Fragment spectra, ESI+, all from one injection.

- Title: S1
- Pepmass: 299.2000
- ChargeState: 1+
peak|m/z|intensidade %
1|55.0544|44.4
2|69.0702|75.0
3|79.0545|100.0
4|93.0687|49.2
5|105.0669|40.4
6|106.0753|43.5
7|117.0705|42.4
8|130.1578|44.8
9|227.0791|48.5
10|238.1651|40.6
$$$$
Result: Tentative composition C20H27O2+. Much of the strong signal is not assigned to this ion. Observed at 82 s.

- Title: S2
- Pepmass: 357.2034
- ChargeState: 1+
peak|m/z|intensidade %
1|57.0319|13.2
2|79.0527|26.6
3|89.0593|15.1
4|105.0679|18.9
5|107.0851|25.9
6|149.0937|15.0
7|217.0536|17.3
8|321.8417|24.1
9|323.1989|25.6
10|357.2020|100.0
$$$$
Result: Tentative composition C20H30NaO4+. Observed at 82 s.

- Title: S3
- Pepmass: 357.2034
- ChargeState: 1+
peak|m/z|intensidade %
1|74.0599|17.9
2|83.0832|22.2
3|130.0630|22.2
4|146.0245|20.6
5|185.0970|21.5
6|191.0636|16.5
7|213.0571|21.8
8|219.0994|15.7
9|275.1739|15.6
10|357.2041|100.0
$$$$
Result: Tentative composition C20H30NaO4+. This scan alone may not settle the call. Observed at 86 s.

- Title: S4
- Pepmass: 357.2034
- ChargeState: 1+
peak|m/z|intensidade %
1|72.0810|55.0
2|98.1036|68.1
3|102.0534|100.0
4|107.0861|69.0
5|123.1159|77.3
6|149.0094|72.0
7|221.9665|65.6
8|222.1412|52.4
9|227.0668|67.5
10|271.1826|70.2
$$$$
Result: Tentative composition C20H30NaO4+. This scan alone may not settle the call. Much of the strong signal is not assigned to this ion. Observed at 86 s.

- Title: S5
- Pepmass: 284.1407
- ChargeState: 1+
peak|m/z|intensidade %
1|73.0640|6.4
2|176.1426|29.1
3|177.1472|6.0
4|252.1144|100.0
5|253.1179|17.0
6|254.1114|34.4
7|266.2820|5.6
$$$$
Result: [M+H]+ of C15H22ClNO2; best candidate, uncertain: Metolachlor, CCc1cccc(C)c1N(C(=O)CCl)C(C)COC. (p = 0.68). Observed at 97 s.
Structure candidates for C15H22ClNO2 [M+H]+, most likely first: 0.68 Metolachlor, CCc1cccc(C)c1N(C(=O)CCl)C(C)COC; 0.32 not listed
Assigned peaks: 252.1144 C14H19ClNO+ (CH4O lost); 176.1426 C12H18N+ (C3H5ClO2 lost); 73.0640 C4H9O+

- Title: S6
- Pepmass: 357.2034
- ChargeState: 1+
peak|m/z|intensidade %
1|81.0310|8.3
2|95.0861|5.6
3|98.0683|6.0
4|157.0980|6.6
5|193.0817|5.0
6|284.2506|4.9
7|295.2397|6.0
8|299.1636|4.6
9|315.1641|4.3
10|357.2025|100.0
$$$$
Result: Tentative composition C20H30NaO4+. Observed at 84 s.

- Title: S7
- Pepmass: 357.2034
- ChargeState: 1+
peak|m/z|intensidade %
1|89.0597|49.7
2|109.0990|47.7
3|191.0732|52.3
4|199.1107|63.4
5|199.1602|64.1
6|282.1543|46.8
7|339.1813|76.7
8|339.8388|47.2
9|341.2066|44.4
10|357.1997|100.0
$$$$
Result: By mass alone: 89.0597 C4H9O2+. Observed at 91 s.

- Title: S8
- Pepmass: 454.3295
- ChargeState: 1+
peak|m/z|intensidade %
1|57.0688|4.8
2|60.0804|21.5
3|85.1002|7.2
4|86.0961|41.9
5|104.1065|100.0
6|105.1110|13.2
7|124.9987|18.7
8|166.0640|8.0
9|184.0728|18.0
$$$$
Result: Probably LPC O-14:0, C22H48NO6P, as [M+H]+. (p = 0.79). Observed at 82 s.
Assigned peaks: 184.0728 C5H15NO4P+; 124.9987 C2H6O4P+; 104.1065 C5H14NO+; 86.0961 C5H12N+; 85.1002 C6H13+; 60.0804 C3H10N+; 57.0688 C4H9+

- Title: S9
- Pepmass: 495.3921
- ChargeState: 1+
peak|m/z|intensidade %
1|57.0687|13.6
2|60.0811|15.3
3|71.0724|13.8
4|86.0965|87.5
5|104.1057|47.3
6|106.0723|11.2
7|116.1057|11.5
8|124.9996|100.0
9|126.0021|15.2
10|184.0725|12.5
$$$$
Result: Tentative composition C25H56N2O5P+. (p = 0.65). Observed at 84 s.
Structure candidates, most likely first: 0.07 CCCCCCCCC=CCCCCCCCCOCCOP(=O)([O-])OCC[N+](C)(C)C as [M+NH4]+; 0.05 CCCCCCCCCCCCCCCCOCC(CNC)OP(=O)(O)OCC[N+](C)(C)C as [M]+; 0.05 CCCCCCCCCCCCCCCCOCC(CNC)OP(=O)([O-])OCC[N+](C)(C)C as [M+H]+; 0.04 CCCCCCCCCCCCCCCCCOCC(CN)OP(=O)(O)OCC[N+](C)(C)C as [M]+; 0.79 not listed
Assigned peaks: 184.0725 C5H15NO4P+; 124.9996 C2H6O4P+; 116.1057 C6H14NO+; 104.1057 C5H14NO+; 86.0965 C5H12N+; 60.0811 C3H10N+; 57.0687 C4H9+

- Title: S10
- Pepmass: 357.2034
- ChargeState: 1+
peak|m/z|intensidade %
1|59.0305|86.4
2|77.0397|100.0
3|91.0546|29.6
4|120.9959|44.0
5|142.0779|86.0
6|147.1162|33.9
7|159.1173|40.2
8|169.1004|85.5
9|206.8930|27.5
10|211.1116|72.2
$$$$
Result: Tentative composition C20H30NaO4+. This scan alone may not settle the call. Observed at 91 s.

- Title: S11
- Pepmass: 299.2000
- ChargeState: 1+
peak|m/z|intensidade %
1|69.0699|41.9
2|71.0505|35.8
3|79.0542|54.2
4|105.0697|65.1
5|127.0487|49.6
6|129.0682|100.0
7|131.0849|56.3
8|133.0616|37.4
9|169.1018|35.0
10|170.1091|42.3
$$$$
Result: Ion formula C20H27O2+; adduct and structure open. Observed at 83 s.

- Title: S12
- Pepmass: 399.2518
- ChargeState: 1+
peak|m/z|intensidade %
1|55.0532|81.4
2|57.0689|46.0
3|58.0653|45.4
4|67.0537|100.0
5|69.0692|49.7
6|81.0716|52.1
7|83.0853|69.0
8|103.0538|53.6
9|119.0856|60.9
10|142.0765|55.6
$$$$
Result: Tentative composition C25H35O4+. (p = 0.58). Observed at 93 s.
Assigned peaks: 142.0765 C11H10+•; 119.0856 C9H11+; 103.0538 C8H7+; 83.0853 C6H11+; 69.0692 C5H9+; 67.0537 C5H7+; 57.0689 C4H9+; 55.0532 C4H7+

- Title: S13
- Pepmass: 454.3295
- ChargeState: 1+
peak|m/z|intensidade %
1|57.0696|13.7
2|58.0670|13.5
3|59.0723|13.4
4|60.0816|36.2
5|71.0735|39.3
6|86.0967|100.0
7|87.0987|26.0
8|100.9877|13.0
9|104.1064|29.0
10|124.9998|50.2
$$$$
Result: Likely formula C22H48NO6P ([M+H]+, ion C22H49NO6P+). (p = 0.88). Observed at 85 s.
Assigned peaks: 124.9998 C2H6O4P+; 104.1064 C5H14NO+; 86.0967 C5H12N+; 57.0696 C4H9+

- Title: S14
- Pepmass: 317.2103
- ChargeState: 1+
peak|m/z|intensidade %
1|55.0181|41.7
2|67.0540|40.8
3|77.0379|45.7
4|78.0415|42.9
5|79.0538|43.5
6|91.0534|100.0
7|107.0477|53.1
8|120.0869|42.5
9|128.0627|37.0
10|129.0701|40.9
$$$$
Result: Tentative composition C20H29O3+. Observed at 81 s.

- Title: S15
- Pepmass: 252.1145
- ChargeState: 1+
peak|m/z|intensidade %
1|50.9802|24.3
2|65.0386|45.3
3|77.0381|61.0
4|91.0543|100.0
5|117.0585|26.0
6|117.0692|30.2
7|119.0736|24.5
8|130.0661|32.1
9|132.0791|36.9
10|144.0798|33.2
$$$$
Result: Tentative composition C13H19NO2P+. This scan alone may not settle the call. Observed at 98 s.

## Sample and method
Source: Tunicata
Instrument: 6545 Q-TOF LC/MS
Study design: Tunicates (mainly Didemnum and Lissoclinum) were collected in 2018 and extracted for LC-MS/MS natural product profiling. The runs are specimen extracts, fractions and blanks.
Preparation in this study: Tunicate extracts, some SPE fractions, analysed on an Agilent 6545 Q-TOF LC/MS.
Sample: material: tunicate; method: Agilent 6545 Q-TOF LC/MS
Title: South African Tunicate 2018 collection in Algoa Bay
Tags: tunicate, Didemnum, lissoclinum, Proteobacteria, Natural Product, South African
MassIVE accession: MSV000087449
